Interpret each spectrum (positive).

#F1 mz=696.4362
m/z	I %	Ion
73.0645	2
87.0435	17	C4H7O2+
89.0592	100	C4H9O2+
107.0699	7	C4H11O3+
117.0902	2
131.0699	7	C6H11O3+
133.0855	97	C6H13O3+
175.0961	3
177.1115	19	C8H17O4+
Likely HO-PEG15-OH, OCCOCCOCCOCCOCCOCCOCCOCCOCCOCCOCCOCCOCCOCCOCCO (C30H62O16, [M+NH4]+). Confidence 0.89. It comes off at 4.4 min.
Ranked candidates for C30H62O16 [M+NH4]+: HO-PEG15-OH, OCCOCCOCCOCCOCCOCCOCCOCCOCCOCCOCCOCCOCCOCCOCCO 0.89 | something else 0.11

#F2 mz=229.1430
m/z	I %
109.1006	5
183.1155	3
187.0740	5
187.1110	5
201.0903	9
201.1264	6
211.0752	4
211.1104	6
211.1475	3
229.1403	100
Small ions: 109.1006 C8H13+. It comes off at 6.0 min.

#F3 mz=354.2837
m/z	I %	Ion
59.0495	53	C3H7O+
117.0906	100	C6H13O2+
123.0410	15
169.8740	10
175.1318	35	C9H19O3+
193.1415	16
217.8196	10
309.2260	26	C15H33O6+ loss of C2H7N
336.1188	19
336.1542	22
Likely formula C17H36O6 ([M+NH4]+, ion C17H40NO6+). A better scan would help confirm this. Confidence 0.88. It comes off at 5.0 min.
Ranked candidates for C17H36O6 [M+NH4]+: CCOCC(C)OCC(C)OCC(C)OCC(C)OCC(C)O 0.15 | CCOC(C)COC(C)COC(C)COC(C)COC(C)CO 0.11 | something else 0.74

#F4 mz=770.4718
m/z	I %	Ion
87.0440	11	C4H7O2+
89.0592	71	C4H9O2+
107.0706	10	C4H11O3+
131.0694	6	C6H11O3+
133.0854	100	C6H13O3+
177.1119	21	C8H17O4+
180.0260	6
197.1985	6
209.0400	6
734.8975	5
Likely formula C33H68O18 ([M+NH4]+, ion C33H72NO18+). Confidence 0.85. It comes off at 4.3 min.
Ranked candidates for C33H68O18 [M+NH4]+: OCCOCCOCCOCCOCCOCC(COCCOCCOCCOCCOCCO)OCCOCCOCCOCCOCCO 0.13 | something else 0.87

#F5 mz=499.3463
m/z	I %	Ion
57.0343	24
59.0498	46	C3H7O+
75.0436	64	C3H7O2+
97.0641	24	C6H9O+
113.0593	32	C6H9O2+
115.0749	93	C6H11O2+
117.0906	54	C6H13O2+
133.0856	100	C6H13O3+
173.1169	47	C9H17O3+
191.1275	27	C9H19O4+
Likely formula C24H50O10 ([M+H]+, ion C24H51O10+). Confidence 0.88. It comes off at 6.0 min.

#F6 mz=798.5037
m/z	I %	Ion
87.0435	17	C4H7O2+
89.0592	82	C4H9O2+
101.0590	10	C5H9O2+
107.0700	3
131.0699	8	C6H11O3+
133.0853	100	C6H13O3+
145.0849	9	C7H13O3+
171.1016	2
177.1112	23	C8H17O4+
182.9982	3
Ion formula probably C35H76NO18+. Confidence 0.65. It comes off at 4.3 min.
Ranked candidates for C35H72O18 [M+NH4]+: COCCOCCOCCOCCOCCOCCOCCOCCOCCOCCOCCOCCOCCOCCOCCOCCOCCO 0.17 | OCCOCCOCCOCCOCCOCCOCCOCCOCCCOCCOCCOCCOCCOCCOCCOCCOCCO (in silico) 0.04 | something else 0.79

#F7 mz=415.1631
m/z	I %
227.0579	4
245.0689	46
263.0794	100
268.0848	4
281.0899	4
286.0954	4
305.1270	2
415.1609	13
Reads as metal adduct ion. Confidence 0.54. It comes off at 4.6 min.

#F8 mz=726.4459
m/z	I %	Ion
87.0436	9	C4H7O2+
89.0592	75	C4H9O2+
99.0435	3
101.0592	6	C5H9O2+
107.0698	7	C4H11O3+
131.0695	4
133.0854	100	C6H13O3+
145.0857	8	C7H13O3+
177.1116	21	C8H17O4+
221.1378	3
Likely formula C31H64O17 ([M+NH4]+, ion C31H68NO17+). Class: Glycerolipids. Confidence 0.81. It comes off at 4.2 min.
Ranked candidates for C31H64O17 [M+NH4]+: OCCOCCOCCOCCOCCOCCOCCOCC(O)COCCOCCOCCOCCOCCOCCOCCO (in silico) 0.07 | OCCOCCOCCOCCOCCOCCOCCOCCOCC(O)COCCOCCOCCOCCOCCOCCO (in silico) 0.03 | something else 0.90

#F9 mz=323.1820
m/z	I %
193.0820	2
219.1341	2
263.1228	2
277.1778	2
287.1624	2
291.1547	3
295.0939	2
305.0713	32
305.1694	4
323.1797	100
Ion formula probably C16H28NaO5+. A better scan would help confirm this. It comes off at 6.3 min.

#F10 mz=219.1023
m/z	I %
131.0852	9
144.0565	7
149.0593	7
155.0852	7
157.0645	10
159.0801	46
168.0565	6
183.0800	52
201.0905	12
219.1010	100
Neutral losses: H2O to 201.0905, 2 H2O to 183.0800, C2H4O2 to 159.0801, CH2O2 + H2O to 155.0852. Small ions: 155.0852 C12H11+, 131.0852 C10H11+. It comes off at 5.2 min.

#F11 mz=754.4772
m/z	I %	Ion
87.0435	11	C4H7O2+
89.0592	77	C4H9O2+
101.0591	10	C5H9O2+
107.0697	6	C4H11O3+
131.0697	6	C6H11O3+
133.0854	100	C6H13O3+
134.0887	3
145.0853	8	C7H13O3+
175.0959	3
177.1115	22	C8H17O4+
[M+NH4]+ of C33H68O17; a weak lead is OCCCOCCOCCOCCOCCOCCOCCOCCOCCOCCOCCOCCOCCOCCOCCOCCO or something close to it. Confidence 0.51. It comes off at 4.2 min.
Ranked candidates for C33H68O17 [M+NH4]+: COCCOCCOCCOCCOCCOCCOCCOCCOCCOCCOCCOCCOCCOCCOCCOCCO 0.30 | OCCCOCCOCCOCCOCCOCCOCCOCCOCCOCCOCCOCCOCCOCCOCCOCCO 0.04 | something else 0.66

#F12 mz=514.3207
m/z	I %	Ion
89.0592	6	C4H9O2+
133.0855	6	C6H13O3+
215.1270	100	C11H19O4+
259.1531	19	C13H23O5+
303.1792	16
347.2053	6
416.1929	2
Likely formula C23H44O11 ([M+NH4]+, ion C23H48NO11+). Confidence 0.88. It comes off at 5.8 min.
Ranked candidates for C23H44O11 [M+NH4]+: O=C(O)CCCCCCCC(=O)OCCOCCOCCOCCOCCOCCOCCO (in silico) 0.15 | O=C(CCCCCCCC(=O)OCCOCCOCCOCCO)OCCOCCOCCO (in silico) 0.07 | something else 0.78

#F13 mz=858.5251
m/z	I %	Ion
87.0435	15	C4H7O2+
89.0592	79	C4H9O2+
101.0594	9	C5H9O2+
117.0901	3
127.0745	3
131.0694	7	C6H11O3+
133.0854	100	C6H13O3+
145.0851	5	C7H13O3+
177.1114	21	C8H17O4+
215.1270	3
Ion formula probably C37H80NO20+. Confidence 0.69. It comes off at 4.5 min.

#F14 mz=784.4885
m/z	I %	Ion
87.0436	20	C4H7O2+
89.0592	100	C4H9O2+
90.0625	4
107.0697	9	C4H11O3+
117.0903	3
131.0698	8	C6H11O3+
133.0855	90	C6H13O3+
134.0888	6
175.0961	4
177.1116	17	C8H17O4+
Likely HO-PEG17-OH, OCCOCCOCCOCCOCCOCCOCCOCCOCCOCCOCCOCCOCCOCCOCCOCCOCCO (C34H70O18, [M+NH4]+). Confidence 0.87. It comes off at 4.6 min.
Ranked candidates for C34H70O18 [M+NH4]+: HO-PEG17-OH, OCCOCCOCCOCCOCCOCCOCCOCCOCCOCCOCCOCCOCCOCCOCCOCCOCCO 0.87 | something else 0.13

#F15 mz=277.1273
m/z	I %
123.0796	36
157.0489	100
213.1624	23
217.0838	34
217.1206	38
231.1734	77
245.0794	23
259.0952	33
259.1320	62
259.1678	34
Ion formula probably C12H21O7+. A better scan would help confirm this. It comes off at 6.0 min.

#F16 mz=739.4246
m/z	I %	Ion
85.0279	41	C4H5O2+
127.0386	33	C6H7O3+
145.0491	39	C6H9O4+
167.1064	34	C10H15O2+
181.1216	30	C11H17O2+
215.1789	100	C16H23+
253.1945	23	C19H25+
379.2983	23	C27H39O+
397.3084	81	C27H41O2+
415.3192	42	C27H43O3+
[M+H]+ of C39H62O13; a weak lead is Melongoside F, CC1CCC2(OC1)OC1CC3C4CC=C5CC(OC6OC(CO)C(O)C(O)C6OC6OC(CO)C(O)C(O)C6O)CCC5(C)C4CCC3(C)C1C2C or something close to it. Confidence 0.50. It comes off at 5.9 min.

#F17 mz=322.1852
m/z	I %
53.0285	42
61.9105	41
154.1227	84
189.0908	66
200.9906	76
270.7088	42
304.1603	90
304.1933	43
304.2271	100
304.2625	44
The ion is C14H28NO7+. A better scan would help confirm this. It comes off at 6.1 min.

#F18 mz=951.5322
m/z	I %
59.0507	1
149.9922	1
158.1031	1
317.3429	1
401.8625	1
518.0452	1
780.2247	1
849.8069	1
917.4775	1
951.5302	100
Ion formula probably C41H84NaO22+. Another ion of the same compound would help confirm this. It comes off at 4.7 min.

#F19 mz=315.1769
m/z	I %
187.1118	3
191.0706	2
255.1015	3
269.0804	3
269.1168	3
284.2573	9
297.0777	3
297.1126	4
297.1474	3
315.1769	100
No annotation. It comes off at 5.9 min.

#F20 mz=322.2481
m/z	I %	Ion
56.0731	3
155.1176	5	C8H15N2O+
165.8316	4
192.1381	20	C12H18NO+
209.1275	4
209.1657	6
210.1483	100	C12H20NO2+
222.9987	6
304.2358	11
322.2469	95	C18H32N3O2+ precursor
The ion is C18H32N3O2+. A better scan would help confirm this. Confidence 0.94. It comes off at 5.5 min.

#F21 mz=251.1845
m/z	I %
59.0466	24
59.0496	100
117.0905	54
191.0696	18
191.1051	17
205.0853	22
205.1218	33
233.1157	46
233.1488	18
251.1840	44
Likely formula C12H26O5 ([M+H]+, ion C12H27O5+). It comes off at 4.3 min.

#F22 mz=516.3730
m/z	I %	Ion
59.0495	46	C3H7O+
89.0592	55	C4H9O2+
101.0594	23	C5H9O2+
103.0749	100	C5H11O2+
115.0749	28	C6H11O2+
117.0904	38	C6H13O2+
133.0856	38	C6H13O3+
147.1010	46	C7H15O3+
161.1163	23	C8H17O3+
173.1159	20	C9H17O3+
Likely formula C24H50O10 ([M+NH4]+, ion C24H54NO10+). A better scan would help confirm this. Confidence 0.88. It comes off at 6.0 min.
Ranked candidates for C24H50O10 [M+NH4]+: CCCCCCOCCOCCOCCOCCOCCOCCOCCOCCOCCO 0.19 | something else 0.81

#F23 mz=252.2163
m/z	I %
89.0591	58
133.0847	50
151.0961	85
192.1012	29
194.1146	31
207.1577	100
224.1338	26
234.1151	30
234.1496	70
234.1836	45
Likely formula C12H26O4 ([M+NH4]+, ion C12H30NO4+). It comes off at 4.8 min.

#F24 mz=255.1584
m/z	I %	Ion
121.1006	73	C9H13+
135.1163	61	C10H15+
159.1160	43	C12H15+ loss of C2H8O4
219.1372	100	C14H19O2+ loss of 2 H2O
227.0695	74
227.1054	55
237.0942	44
237.1477	62	C14H21O3+ loss of H2O
243.0914	40
255.1557	69	C14H23O4+ precursor
Likely formula C14H22O4 ([M+H]+, ion C14H23O4+). Confidence 0.72. It comes off at 6.1 min.

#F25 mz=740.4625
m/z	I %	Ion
87.0436	18	C4H7O2+
89.0592	100	C4H9O2+
107.0697	8	C4H11O3+
117.0906	3
130.0851	2
131.0697	7	C6H11O3+
133.0855	91	C6H13O3+
151.0963	2
175.0959	4
177.1116	18	C8H17O4+
Likely HO-PEG16-OH, OCCOCCOCCOCCOCCOCCOCCOCCOCCOCCOCCOCCOCCOCCOCCOCCO (C32H66O17, [M+NH4]+). Confidence 0.84. It comes off at 4.5 min.
Ranked candidates for C32H66O17 [M+NH4]+: HO-PEG16-OH, OCCOCCOCCOCCOCCOCCOCCOCCOCCOCCOCCOCCOCCOCCOCCOCCO 0.84 | something else 0.16

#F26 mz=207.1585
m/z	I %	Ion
83.0851	8	C6H11+
89.0592	100	C4H9O2+
101.0956	17	C6H13O+
107.0698	11	C4H11O3+
133.0855	25	C6H13O3+ loss of C4H10O
145.1219	6	C8H17O2+ loss of C2H6O2
151.0960	24	C6H15O4+ loss of C4H8
161.0958	6
189.0901	6
189.1266	7
[M+H]+ of C10H22O4; best candidate, uncertain: Triethylene glycol monobutyl ether, CCCCOCCOCCOCCO. Confidence 0.64. It comes off at 4.8 min.
Ranked candidates for C10H22O4 [M+H]+: Triethylene glycol monobutyl ether, CCCCOCCOCCOCCO 0.64 | something else 0.36

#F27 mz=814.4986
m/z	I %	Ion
87.0436	15	C4H7O2+
89.0592	70	C4H9O2+
101.0593	10	C5H9O2+
107.0700	4
131.0700	6	C6H11O3+
133.0855	100	C6H13O3+
145.0852	9	C7H13O3+
175.0964	4
177.1111	23	C8H17O4+
458.2368	2
Likely formula C35H72O19 ([M+NH4]+, ion C35H76NO19+). Confidence 0.89. It comes off at 4.4 min.
Ranked candidates for C35H72O19 [M+NH4]+: OCCOCCOCCOCCOCCOCCOCCOCCOCCOCCOCCOCCOCCOCCOCCOCCOCC(O)CO (in silico) 0.08 | OCCOCCOCCOCCOCC(COCCOCCOCCO)(COCCOCCOCCOCCO)COCCOCCOCCOCCO 0.05 | something else 0.87

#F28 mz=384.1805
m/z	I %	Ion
152.0575	8
162.0897	6	C10H12NO+
206.0779	100	C9H13NNaO3+
219.8483	4
237.0724	45	C10H14NaO5+
238.0498	13	C9H13NNaO3S+
241.9844	4
252.1292	4
321.1326	4
366.1338	4
Ion formula probably C17H31NNaO5S+. Another ion of the same compound would help confirm this. Confidence 0.67. It comes off at 5.6 min.

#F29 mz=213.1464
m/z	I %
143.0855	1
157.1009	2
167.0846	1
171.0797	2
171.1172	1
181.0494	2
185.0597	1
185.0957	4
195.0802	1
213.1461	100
Unassigned. It comes off at 6.2 min.

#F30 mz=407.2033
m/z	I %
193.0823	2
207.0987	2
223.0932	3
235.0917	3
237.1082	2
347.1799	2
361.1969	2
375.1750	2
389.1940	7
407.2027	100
Ion formula probably C20H32NaO7+. It comes off at 6.2 min.

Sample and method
Source given for the study: environmental samples
Instrument: LTQ Orbitrap Elite
Study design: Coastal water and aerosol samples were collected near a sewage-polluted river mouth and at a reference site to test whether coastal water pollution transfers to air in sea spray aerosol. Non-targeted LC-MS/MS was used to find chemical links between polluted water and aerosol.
This injection: material: sea spray aerosol on filter
Dataset: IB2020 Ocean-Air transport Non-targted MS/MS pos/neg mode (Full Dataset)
